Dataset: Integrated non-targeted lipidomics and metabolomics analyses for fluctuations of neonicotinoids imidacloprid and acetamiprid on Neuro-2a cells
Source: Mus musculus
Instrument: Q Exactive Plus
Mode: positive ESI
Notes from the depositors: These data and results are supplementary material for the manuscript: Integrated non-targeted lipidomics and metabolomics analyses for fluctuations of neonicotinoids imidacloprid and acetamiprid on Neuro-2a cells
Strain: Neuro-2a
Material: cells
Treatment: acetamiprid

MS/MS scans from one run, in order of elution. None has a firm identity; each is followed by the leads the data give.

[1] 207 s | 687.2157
major, above 50% of base peak	160.0428 [C6H10NO2S+]; 174.0585 [C7H12NO2S+]
moderate, 10-50%	116.0709 [C5H10NO2+]; 128.0530 [C6H10NS+]; 176.0706 [C10H10NO2+]; 217.0642; 220.0426; 263.1214 [C14H19N2OS+]; 309.1267
minor, below 10%	114.0376 [C5H8NS+]; 136.0757 [C8H10NO+]; 161.0467; 172.0427 [C7H10NO2S+]; 177.1024 [C10H13N2O+]; 310.1305; 317.0954; 335.1060; 353.1169
Interpretation: [M+H]+ of C32H38N4O9S2; a weak lead is CC1(C)SC(C(NC(=O)Cc2ccccc2)C(=O)N2C(C(NC(=O)Cc3ccccc3)C(=O)O)SC(C)(C)C2C(=O)O)NC1C(=O)O or something close to it. Estimated probability 0.67.
Candidates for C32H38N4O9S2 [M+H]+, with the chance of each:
- 0.67 CC1(C)SC(C(NC(=O)Cc2ccccc2)C(=O)N2C(C(NC(=O)Cc3ccccc3)C(=O)O)SC(C)(C)C2C(=O)O)NC1C(=O)O
- 0.33 something else

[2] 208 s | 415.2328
major, above 50% of base peak	97.1016 [C7H13+]; 125.0963 [C8H13O+]; 354.3000
moderate, 10-50%	83.0861 [C6H11+]; 107.0859 [C8H11+]; 189.1122 [C9H17O4+]; 227.1276 [C12H19O4+ (loss of C9H16O4)]; 240.1959; 336.2897; 353.2874; 355.3031
minor, below 10%	111.0808 [C7H11O+]; 126.0997; 135.0806 [C9H11O+]; 139.1117 [C9H15O+]; 143.1067 [C8H15O2+]; 153.0910 [C9H13O2+]; 254.2114
Interpretation: The ion is C21H35O8+. Estimated probability 0.94.

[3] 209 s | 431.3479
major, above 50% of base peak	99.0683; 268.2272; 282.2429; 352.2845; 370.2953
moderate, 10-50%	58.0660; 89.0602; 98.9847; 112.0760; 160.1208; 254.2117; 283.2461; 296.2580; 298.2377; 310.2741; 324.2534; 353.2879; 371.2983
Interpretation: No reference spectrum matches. Tentative formulas, best first: C23H47N2O5+, score 0.61. The first would be C23H46N2O5 as [M+H]+. If C23H47N2O5+: peaks explained: 370.2953 C21H40NO4+, 352.2845 C21H38NO3+, 310.2741 C19H36NO2+, 298.2377 C17H32NO3+, 282.2429 C17H32NO2+, 268.2272 C16H30NO2+, 254.2117 C15H28NO2+, 112.0760 C6H10NO+, 58.0660 C3H8N+.

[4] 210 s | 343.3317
major, above 50% of base peak	72.0815 [C4H10N+]; 312.2896 [C19H38NO2+ (loss of CH5N)]
moderate, 10-50%	169.0860; 197.0810; 294.2792 [C19H36NO+ (loss of CH7NO)]; 325.3223 [C20H41N2O+ (loss of H2O)]; 343.3322 [precursor]
minor, below 10%	73.0848; 90.0919 [C4H12NO+]; 198.0844; 240.2318; 282.2423; 295.2826; 297.1696; 308.2950 [C20H38NO+ (loss of H2O + NH3)]; 311.2775; 313.2929; 326.3017
Interpretation: Likely formula C20H42N2O2 ([M+H]+, ion C20H43N2O2+). Estimated probability 0.80.

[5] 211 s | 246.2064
major, above 50% of base peak	185.1538 [C11H21O2+ (loss of C2H7NO)]
moderate, 10-50%	124.0872; 186.1572
minor, below 10%	81.0705; 97.1017; 100.0761; 111.0921; 125.0962; 142.1592; 228.2326; 229.1255
Interpretation: Tentative composition C13H28NO3+. Estimated probability 0.75.

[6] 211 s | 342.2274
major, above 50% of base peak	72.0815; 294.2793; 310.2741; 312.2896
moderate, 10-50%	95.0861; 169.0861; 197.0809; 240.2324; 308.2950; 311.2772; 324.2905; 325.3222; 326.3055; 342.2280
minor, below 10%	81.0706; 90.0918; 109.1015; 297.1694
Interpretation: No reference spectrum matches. Formula: undetermined. By mass alone: 109.1015 C8H13+, 95.0861 C7H11+, 90.0918 C4H12NO+, 81.0706 C6H9+, 72.0815 C4H10N+.

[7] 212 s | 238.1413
major, above 50% of base peak	238.1417 [precursor]
moderate, 10-50%	69.0706 [C5H9+ (loss of C6H12NNaO3)]; 81.0704 [C6H9+ (loss of C5H12NNaO3)]; 83.0861 [C6H11+ (loss of C5H10NNaO3)]; 93.0704 [C7H9+ (loss of C4H12NNaO3)]; 95.0860 [C7H11+ (loss of C4H10NNaO3)]; 97.0653 [C6H9O+ (loss of C5H12NNaO2)]; 97.1017 [C7H13+ (loss of C4H8NNaO3)]; 107.0858 [C8H11+ (loss of C3H10NNaO3)]; 109.0651 [C7H9O+ (loss of C4H12NNaO2)]; 109.1015 [C8H13+ (loss of C3H8NNaO3)]; 121.1014 [C9H13+ (loss of C2H8NNaO3)]; 123.0806 [C8H11O+ (loss of C3H10NNaO2)]; 123.1171 [C9H15+ (loss of C2H6NNaO3)]; 135.1169 [C10H15+ (loss of CH6NNaO3)]; 147.1168 [C11H15+ (loss of H6NNaO3)]; 161.1324; 221.1534
Interpretation: [M+Na]+ of C11H21NO3, probably Ethyl 3-(N-butylacetamido)propionate, CCCCN(CCC(=O)OCC)C(C)=O. Likely class: Carboxylic acids and derivatives. Another ion of the same compound would help confirm this. Estimated probability 0.89.

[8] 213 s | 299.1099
major, above 50% of base peak	299.1101 [precursor]
moderate, 10-50%	211.0576 [C8H12NaO5+ (loss of C4H8O2)]
minor, below 10%	58.0660; 72.0815; 81.0705 [C6H9+]; 83.0861 [C6H11+]; 95.0859 [C7H11+]; 97.1015 [C7H13+]; 109.1015 [C8H13+ (loss of C4H7NaO7)]; 121.1012 [C9H13+ (loss of C3H7NaO7)]; 171.0627 [C6H12NaO4+ (loss of C6H8O3)]; 179.0317 [C7H8NaO4+ (loss of C5H12O3)]; 212.0612; 212.1644; 225.0733 [C9H14NaO5+ (loss of C3H6O2)]; 257.0631 [C9H14NaO7+ (loss of C3H6)]; 271.0787 [C10H16NaO7+ (loss of C2H4)]; 272.0820
Interpretation: [M+Na]+ of C12H20O7, probably Triethyl citrate, CCOC(=O)CC(O)(CC(=O)OCC)C(=O)OCC. Estimated probability 0.80.
Candidates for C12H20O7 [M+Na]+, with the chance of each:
- 0.80 Triethyl citrate, CCOC(=O)CC(O)(CC(=O)OCC)C(=O)OCC
- 0.04 CCCOC(=O)CC(C(=O)O)C(O)C(=O)OCCC
- 0.16 something else

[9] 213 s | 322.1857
major, above 50% of base peak	157.0496 [C7H9O4+ (loss of C7H19NO3)]
moderate, 10-50%	98.1082; 203.0908; 299.0620
minor, below 10%	67.0550; 73.0656; 81.0705 [C6H9+]; 95.0861 [C7H11+]; 107.0855; 109.0656; 109.1014 [C8H13+]; 121.1018; 123.0808; 123.1172 [C9H15+ (loss of C5H13NO7)]; 135.1169 [C10H15+ (loss of C4H13NO7)]; 143.0943; 147.0800; 147.1161
Interpretation: Tentative composition C14H28NO7+. Estimated probability 0.50.

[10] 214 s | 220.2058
major, above 50% of base peak	220.2059 [precursor]
minor, below 10%	81.0705 [C6H9+ (loss of C9H17N)]; 93.0704 [C7H9+ (loss of C8H17N)]; 95.0860 [C7H11+ (loss of C8H15N)]; 107.0859 [C8H11+ (loss of C7H15N)]; 119.0858 [C9H11+ (loss of C6H15N)]; 121.1013 [C9H13+ (loss of C6H13N)]; 123.0805; 133.1012 [C10H13+ (loss of C5H13N)]; 135.1172 [C10H15+ (loss of C5H11N)]; 138.0041; 159.1167; 161.0959; 161.1323 [C12H17+ (loss of C3H9N)]; 165.0545; 175.1481 [C13H19+ (loss of C2H7N)]; 203.1431; 203.1790
Interpretation: The ion is C15H26N+. Estimated probability 0.98.

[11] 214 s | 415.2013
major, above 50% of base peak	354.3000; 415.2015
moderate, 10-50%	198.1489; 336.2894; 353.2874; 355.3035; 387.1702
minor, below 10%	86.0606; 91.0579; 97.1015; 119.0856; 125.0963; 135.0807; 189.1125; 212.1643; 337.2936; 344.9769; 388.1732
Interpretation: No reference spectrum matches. Formula: undetermined. Mass differences fit C2H4 to 387.1702. By mass alone: 125.0963 C8H13O+, 86.0606 C4H8NO+.

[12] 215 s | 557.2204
major, above 50% of base peak	281.0995 [C12H18NaO6+]; 367.1361 [C16H24NaO8+ (loss of C8H14O5)]
moderate, 10-50%	195.0629 [C8H12NaO4+]; 213.0733 [C8H14NaO5+]; 299.1101 [C12H20NaO7+]; 385.1469 [C16H26NaO9+ (loss of C8H12O4)]; 453.1735 [C20H30NaO10+ (loss of C4H8O3)]; 471.1833 [C20H32NaO11+ (loss of C4H6O2)]; 557.2199 [precursor]
minor, below 10%	89.0604 [C4H9O2+]; 99.0445; 133.0862; 282.1032; 300.1129; 368.1389; 386.1502; 454.1756; 472.1864
Interpretation: [M+Na]+ of C24H38O13, probably CC(O)CC(=O)OC(C)CC(=O)OC(C)CC(=O)OC(C)CC(=O)OC(C)CC(=O)OC(C)CC(=O)O. Estimated probability 0.79.
Candidates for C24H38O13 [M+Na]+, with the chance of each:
- 0.79 CC(O)CC(=O)OC(C)CC(=O)OC(C)CC(=O)OC(C)CC(=O)OC(C)CC(=O)OC(C)CC(=O)O
- 0.21 something else

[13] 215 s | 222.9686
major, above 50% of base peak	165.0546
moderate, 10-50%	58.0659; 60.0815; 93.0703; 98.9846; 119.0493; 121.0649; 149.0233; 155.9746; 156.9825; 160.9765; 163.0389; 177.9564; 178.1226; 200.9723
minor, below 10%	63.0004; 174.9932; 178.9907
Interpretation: The ion is C4H10Cl2O4P+. This scan alone may not settle the call. Much of the strong signal is not assigned to this ion.

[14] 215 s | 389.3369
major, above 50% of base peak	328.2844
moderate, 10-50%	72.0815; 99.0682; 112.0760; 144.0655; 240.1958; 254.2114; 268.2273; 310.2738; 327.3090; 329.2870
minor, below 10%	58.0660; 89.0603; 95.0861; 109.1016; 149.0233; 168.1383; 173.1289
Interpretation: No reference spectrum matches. Tentative formulas, best first: C21H45N2O4+, score 0.35. By mass alone: 173.1289 C8H17N2O2+, 144.0655 C6H10NO3+, 112.0760 C6H10NO+, 109.1016 C8H13+, 95.0861 C7H11+, 89.0603 C4H9O2+, 72.0815 C4H10N+, 58.0660 C3H8N+.

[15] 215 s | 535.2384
major, above 50% of base peak	69.0342 [C4H5O+]
moderate, 10-50%	68.9996; 87.0446 [C4H7O2+]; 89.0602 [C4H9O2+]; 99.0445 [C5H7O2+]; 155.0701 [C8H11O3+]; 236.1496; 299.0615 [C9H15O11+]
minor, below 10%	72.0815; 73.0291 [C3H5O2+]; 81.0704; 95.0860; 105.0552 [C4H9O3+]; 121.0650; 133.0860 [C6H13O3+ from *C(C)OC(=O)CC(C)O]; 135.0803; 173.0808 [C8H13O4+]; 516.3871
Interpretation: [M+H]+ of C24H38O13, probably CC(O)CC(=O)OC(C)CC(=O)OC(C)CC(=O)OC(C)CC(=O)OC(C)CC(=O)OC(C)CC(=O)O. Another ion of the same compound would help confirm this. Estimated probability 0.75.

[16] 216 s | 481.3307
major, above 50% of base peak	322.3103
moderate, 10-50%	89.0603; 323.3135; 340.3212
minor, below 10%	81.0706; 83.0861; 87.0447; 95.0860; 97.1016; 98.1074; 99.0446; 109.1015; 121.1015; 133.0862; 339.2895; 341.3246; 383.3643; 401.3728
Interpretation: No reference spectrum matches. Formula: undetermined. By mass alone: 133.0862 C6H13O3+, 89.0603 C4H9O2+.

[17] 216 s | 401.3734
major, above 50% of base peak	340.3208 [C21H42NO2+ (loss of C2H7NO)]
moderate, 10-50%	340.2842; 341.3242
minor, below 10%	58.0659; 72.0814 [C4H10N+]; 73.0291; 76.0763 [C3H10NO+]; 83.0862; 86.0607 [C4H8NO+]; 89.0603; 97.1014; 109.1016; 111.0808; 125.0964; 322.3102 [C21H40NO+ (loss of C2H9NO2)]; 338.3048; 356.3150; 401.3781 [precursor]
Interpretation: [M+H]+ of C23H48N2O3; a weak lead is CCCCCCC(O)CCCCCCCCCCC(=O)NCCC[N+](C)(C)[O-] or something close to it. Estimated probability 0.61.
Candidates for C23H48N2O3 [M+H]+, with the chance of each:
- 0.61 CCCCCCC(O)CCCCCCCCCCC(=O)NCCC[N+](C)(C)[O-]
- 0.39 something else

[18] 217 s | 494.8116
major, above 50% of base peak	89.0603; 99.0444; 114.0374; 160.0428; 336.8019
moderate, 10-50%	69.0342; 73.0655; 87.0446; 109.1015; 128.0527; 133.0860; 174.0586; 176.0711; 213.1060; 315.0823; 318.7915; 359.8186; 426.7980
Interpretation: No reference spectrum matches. Formula: undetermined. By mass alone: 109.1015 C8H13+, 99.0444 C5H7O2+, 89.0603 C4H9O2+, 87.0446 C4H7O2+, 73.0655 C4H9O+, 69.0342 C4H5O+. Possible markers: 89.0603 (polyethylene glycol unit).

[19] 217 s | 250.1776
major, above 50% of base peak	250.1778 [precursor]
moderate, 10-50%	98.9846
minor, below 10%	67.0550 [C5H7+ (loss of C8H18NNaO2)]; 81.0705 [C6H9+ (loss of C7H16NNaO2)]; 83.0861 [C6H11+ (loss of C7H14NNaO2)]; 93.0704 [C7H9+ (loss of C6H16NNaO2)]; 95.0861 [C7H11+ (loss of C6H14NNaO2)]; 97.0653 [C6H9O+ (loss of C7H16NNaO)]; 107.0859 [C8H11+ (loss of C5H14NNaO2)]; 109.1015 [C8H13+ (loss of C5H12NNaO2)]; 111.0807 [C7H11O+ (loss of C6H14NNaO)]; 119.0858 [C9H11+ (loss of C4H14NNaO2)]; 121.1014 [C9H13+ (loss of C4H12NNaO2)]; 123.1169 [C9H15+ (loss of C4H10NNaO2)]; 133.1013 [C10H13+ (loss of C3H12NNaO2)]; 135.1168 [C10H15+ (loss of C3H10NNaO2)]; 147.1168 [C11H15+ (loss of C2H10NNaO2)]; 215.1795
Interpretation: The ion is C13H25NNaO2+. Likely class: Fatty Acyls. Another ion of the same compound would help confirm this. Estimated probability 0.98.

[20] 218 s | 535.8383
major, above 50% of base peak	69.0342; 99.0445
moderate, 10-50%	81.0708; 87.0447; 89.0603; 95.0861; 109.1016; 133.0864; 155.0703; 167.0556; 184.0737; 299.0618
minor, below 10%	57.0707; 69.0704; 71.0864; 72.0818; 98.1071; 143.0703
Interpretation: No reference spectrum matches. Formula: undetermined. By mass alone: 133.0864 C6H13O3+, 109.1016 C8H13+, 99.0445 C5H7O2+, 95.0861 C7H11+, 89.0603 C4H9O2+, 87.0447 C4H7O2+, 81.0708 C6H9+, 71.0864 C5H11+, 69.0704 C5H9+, 69.0342 C4H5O+, 57.0707 C4H9+. Possible markers: 89.0603 (polyethylene glycol unit).

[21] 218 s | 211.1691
major, above 50% of base peak	95.0860 [C7H11+ (loss of C6H12O2)]; 109.1015 [C8H13+ (loss of C5H10O2)]; 175.1482 [C13H19+ (loss of 2 H2O)]
moderate, 10-50%	67.0550 [C5H7+ (loss of C8H16O2)]; 69.0706 [C5H9+ (loss of C8H14O2)]; 81.0705 [C6H9+ (loss of C7H14O2)]; 83.0861 [C6H11+ (loss of C7H12O2)]; 93.0704 [C7H9+ (loss of C6H14O2)]; 97.0652 [C6H9O+ (loss of C7H14O)]; 97.1016 [C7H13+ (loss of C6H10O2)]; 107.0859 [C8H11+ (loss of C5H12O2)]; 111.0807 [C7H11O+ (loss of C6H12O)]; 119.0858; 133.1013 [C10H13+ (loss of C3H10O2)]; 147.1168 [C11H15+ (loss of C2H8O2)]; 149.1325 [C11H17+ (loss of C2H6O2)]; 151.1482 [C11H19+ (loss of C2H4O2)]; 193.1588 [C13H21O+ (loss of H2O)]
Interpretation: Probably FA 13:1;O, C13H24O3, as [M+H-H2O]+. Estimated probability 0.74.

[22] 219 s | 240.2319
major, above 50% of base peak	240.2322 [precursor]
moderate, 10-50%	95.0860 [C7H11+ (loss of C8H19NO)]
minor, below 10%	57.0706 [C4H9+ (loss of C11H21NO)]; 67.0550 [C5H7+ (loss of C10H23NO)]; 69.0706 [C5H9+ (loss of C10H21NO)]; 81.0705 [C6H9+ (loss of C9H21NO)]; 83.0861 [C6H11+ (loss of C9H19NO)]; 93.0704 [C7H9+ (loss of C8H21NO)]; 97.1016 [C7H13+ (loss of C8H17NO)]; 107.0859 [C8H11+ (loss of C7H19NO)]; 109.1015 [C8H13+ (loss of C7H17NO)]; 119.0858 [C9H11+ (loss of C6H19NO)]; 121.1014 [C9H13+ (loss of C6H17NO)]; 123.0807 [C8H11O+ (loss of C7H19N)]; 133.1013; 135.1169; 175.1481; 183.1745 [C12H23O+ (loss of C3H7N)]
Interpretation: Likely formula C15H26O ([M+NH4]+, ion C15H30NO+). Estimated probability 0.76.

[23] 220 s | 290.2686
major, above 50% of base peak	290.2695 [precursor]
moderate, 10-50%	122.0814 [C4H12NO3+ (loss of C12H24)]; 242.2479 [C15H32NO+ (loss of CH4O2)]
minor, below 10%	57.0707 [C4H9+]; 58.0660 [C3H8N+]; 64.9974; 71.0863 [C5H11+]; 74.0608 [C3H8NO+]; 88.0762 [C4H10NO+]; 98.9847; 102.0555 [C4H8NO2+ (loss of C12H28O)]; 106.0867 [C4H12NO2+ (loss of C12H24O)]; 116.0709 [C5H10NO2+ (loss of C11H26O)]; 117.0745; 118.0864 [C5H12NO2+ (loss of C11H24O)]; 124.9999; 162.9734; 243.2513
Interpretation: Tentative composition C16H36NO3+. Estimated probability 0.87.

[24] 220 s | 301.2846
major, above 50% of base peak	240.2322 [C15H30NO+ (loss of C2H7NO)]
moderate, 10-50%	241.2354
minor, below 10%	58.0657; 60.0816; 72.0816; 95.0861; 109.1015; 135.1169
Interpretation: Likely lauramidopropyl dimethylamine oxide, CCCCCCCCCCCC(=O)NCCC[N+](C)(C)[O-] or a close isomer (C17H36N2O2, [M+H]+). Estimated probability 0.76.
Candidates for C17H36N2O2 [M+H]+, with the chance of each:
- 0.76 lauramidopropyl dimethylamine oxide, CCCCCCCCCCCC(=O)NCCC[N+](C)(C)[O-]
- 0.24 something else

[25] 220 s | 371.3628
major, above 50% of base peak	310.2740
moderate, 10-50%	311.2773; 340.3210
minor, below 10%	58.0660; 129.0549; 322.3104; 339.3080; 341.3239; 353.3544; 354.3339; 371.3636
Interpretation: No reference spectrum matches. Tentative formulas, best first: C22H47N2O2+, score 0.64. The first would be C22H46N2O2 as [M+H]+. If C22H47N2O2+: fragment formulas: 340.3210 C21H42NO2+, 322.3104 C21H40NO+. Mass differences fit CH5N to 340.3210.
